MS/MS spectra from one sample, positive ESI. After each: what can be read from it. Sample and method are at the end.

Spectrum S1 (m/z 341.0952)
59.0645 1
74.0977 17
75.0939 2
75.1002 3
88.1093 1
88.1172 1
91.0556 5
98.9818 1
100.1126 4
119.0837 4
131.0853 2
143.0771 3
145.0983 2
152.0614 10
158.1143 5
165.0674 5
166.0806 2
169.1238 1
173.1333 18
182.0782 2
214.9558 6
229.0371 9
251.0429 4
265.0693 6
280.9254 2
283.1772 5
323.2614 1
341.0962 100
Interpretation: Low-mass fragments fit 131.0853 C10H11+, 100.1126 C6H14N+, 74.0977 C4H12N+. tR 70 s.

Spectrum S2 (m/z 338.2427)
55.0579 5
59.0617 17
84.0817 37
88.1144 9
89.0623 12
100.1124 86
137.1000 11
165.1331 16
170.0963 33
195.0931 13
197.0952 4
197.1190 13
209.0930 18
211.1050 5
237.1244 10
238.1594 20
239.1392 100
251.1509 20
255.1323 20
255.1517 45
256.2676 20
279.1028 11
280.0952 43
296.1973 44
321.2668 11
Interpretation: Mass differences fit C3H6 to 296.1973. Low-mass fragments fit 100.1124 C6H14N+, 84.0817 C5H10N+, 59.0617 C2H7N2+. tR 333 s.

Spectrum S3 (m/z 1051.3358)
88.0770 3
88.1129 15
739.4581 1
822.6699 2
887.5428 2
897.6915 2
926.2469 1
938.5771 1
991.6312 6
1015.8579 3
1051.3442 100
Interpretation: Low-mass fragments fit 88.1129 C5H14N+, 88.0770 C4H10NO+. tR 575 s.

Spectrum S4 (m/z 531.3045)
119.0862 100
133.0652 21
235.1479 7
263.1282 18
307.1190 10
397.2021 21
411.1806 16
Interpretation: Low-mass fragments fit 119.0862 C9H11+. Formula candidates: C29H43N2O7+ 0.11. tR 156 s.

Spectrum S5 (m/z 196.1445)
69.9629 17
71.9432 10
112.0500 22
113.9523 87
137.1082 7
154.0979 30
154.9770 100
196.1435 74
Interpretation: Ion formula probably C10H18N3O+. Another ion of the same compound would help confirm this. Some main peaks are unassigned, so the spectrum may be mixed. tR 660 s.

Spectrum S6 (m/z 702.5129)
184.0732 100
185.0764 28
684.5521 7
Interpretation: A weak lead: PC 30:2, C38H72NO8P, [M+H]+. This scan alone may not settle the call. (p = 0.51). tR 318 s.
Assigned peaks: 184.0732: C5H15NO4P+

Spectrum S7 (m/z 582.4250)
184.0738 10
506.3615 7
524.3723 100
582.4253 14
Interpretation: Formula candidates: C35H56N3O4+ 0.09. tR 145 s.

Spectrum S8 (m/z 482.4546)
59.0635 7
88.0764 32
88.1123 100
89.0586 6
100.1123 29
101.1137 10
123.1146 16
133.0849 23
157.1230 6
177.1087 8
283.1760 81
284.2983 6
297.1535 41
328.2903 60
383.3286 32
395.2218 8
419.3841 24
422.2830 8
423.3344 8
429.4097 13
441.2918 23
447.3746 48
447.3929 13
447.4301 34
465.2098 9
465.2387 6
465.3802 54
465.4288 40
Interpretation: Mass differences fit NH3 to 465.4288. Low-mass fragments fit 100.1123 C6H14N+, 89.0586 C4H9O2+, 88.1123 C5H14N+, 88.0764 C4H10NO+. tR 224 s.

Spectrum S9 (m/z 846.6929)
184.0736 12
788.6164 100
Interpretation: A weak lead: PC 40:0, C48H96NO8P, [M+H]+. (p = 0.68). tR 447 s.
Assigned peaks: 184.0736: C5H15NO4P+; 788.6164: C44H87NO8P+

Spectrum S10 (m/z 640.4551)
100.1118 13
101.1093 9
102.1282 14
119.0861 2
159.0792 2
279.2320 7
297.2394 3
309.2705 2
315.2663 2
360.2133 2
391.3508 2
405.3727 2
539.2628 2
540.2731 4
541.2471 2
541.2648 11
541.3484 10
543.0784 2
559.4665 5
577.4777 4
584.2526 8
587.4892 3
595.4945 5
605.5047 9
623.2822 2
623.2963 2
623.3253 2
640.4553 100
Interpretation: Low-mass fragments fit 119.0861 C9H11+, 102.1282 C6H16N+, 100.1118 C6H14N+. tR 168 s.

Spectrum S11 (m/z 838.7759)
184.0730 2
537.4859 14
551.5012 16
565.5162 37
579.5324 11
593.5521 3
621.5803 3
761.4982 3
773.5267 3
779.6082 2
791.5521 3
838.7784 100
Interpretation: Ion formula probably C52H102NO6+. tR 638 s.

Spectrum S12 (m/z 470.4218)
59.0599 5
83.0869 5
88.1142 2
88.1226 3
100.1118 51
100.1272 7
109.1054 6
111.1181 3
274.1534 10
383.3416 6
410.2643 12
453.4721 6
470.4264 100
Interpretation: Formula candidates: C28H56NO4+ 0.61. If C28H56NO4+: fragment formulas: 111.1181 C8H15+, 100.1118 C6H14N+, 83.0869 C6H11+. tR 300 s.

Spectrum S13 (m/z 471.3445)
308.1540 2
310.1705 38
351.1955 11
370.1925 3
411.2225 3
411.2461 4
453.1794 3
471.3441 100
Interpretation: Ion formula probably C28H48NaO4+. Another ion of the same compound would help confirm this. tR 131 s.

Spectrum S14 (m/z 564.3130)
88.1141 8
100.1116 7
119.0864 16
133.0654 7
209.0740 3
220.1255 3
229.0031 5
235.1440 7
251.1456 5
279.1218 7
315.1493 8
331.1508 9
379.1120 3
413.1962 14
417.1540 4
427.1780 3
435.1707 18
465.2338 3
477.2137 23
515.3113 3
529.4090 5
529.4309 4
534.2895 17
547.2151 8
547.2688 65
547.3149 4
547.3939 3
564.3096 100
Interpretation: Low-mass fragments fit 119.0864 C9H11+, 100.1116 C6H14N+. tR 94 s.

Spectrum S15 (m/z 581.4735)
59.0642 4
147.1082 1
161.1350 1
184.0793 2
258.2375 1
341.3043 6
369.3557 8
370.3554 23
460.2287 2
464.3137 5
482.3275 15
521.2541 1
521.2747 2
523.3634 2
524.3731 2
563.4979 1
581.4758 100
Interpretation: Ion formula probably C30H65N2O8+. Another ion of the same compound would help confirm this. tR 144 s.

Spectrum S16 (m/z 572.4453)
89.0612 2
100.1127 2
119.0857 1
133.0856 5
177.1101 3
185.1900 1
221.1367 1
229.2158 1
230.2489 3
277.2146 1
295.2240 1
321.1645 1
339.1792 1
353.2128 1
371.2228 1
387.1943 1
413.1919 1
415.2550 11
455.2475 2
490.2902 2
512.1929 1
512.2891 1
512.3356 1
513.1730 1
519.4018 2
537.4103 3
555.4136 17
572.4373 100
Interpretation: Mass differences fit H2O + NH3 to 537.4103. Low-mass fragments fit 100.1127 C6H14N+. tR 58 s.

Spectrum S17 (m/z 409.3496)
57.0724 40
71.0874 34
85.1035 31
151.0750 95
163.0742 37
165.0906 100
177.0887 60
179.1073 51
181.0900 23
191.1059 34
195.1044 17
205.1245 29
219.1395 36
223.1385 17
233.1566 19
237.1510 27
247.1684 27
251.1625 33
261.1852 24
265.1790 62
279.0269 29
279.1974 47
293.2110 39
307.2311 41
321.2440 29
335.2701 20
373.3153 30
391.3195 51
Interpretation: Not annotated. tR 115 s.

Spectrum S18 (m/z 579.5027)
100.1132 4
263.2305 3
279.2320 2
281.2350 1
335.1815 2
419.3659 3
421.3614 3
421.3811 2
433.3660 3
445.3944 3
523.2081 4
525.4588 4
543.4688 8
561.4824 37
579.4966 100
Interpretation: Ion formula probably C36H67O5+. This scan alone may not settle the call. tR 225 s.

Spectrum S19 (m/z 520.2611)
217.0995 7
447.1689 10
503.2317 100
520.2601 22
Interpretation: Formula candidates: C30H35FN3O4+ 0.12; C28H39N3NaO3S+ 0.09. tR 60 s.

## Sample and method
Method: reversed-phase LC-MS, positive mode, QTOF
Run type: pooled QC
Title: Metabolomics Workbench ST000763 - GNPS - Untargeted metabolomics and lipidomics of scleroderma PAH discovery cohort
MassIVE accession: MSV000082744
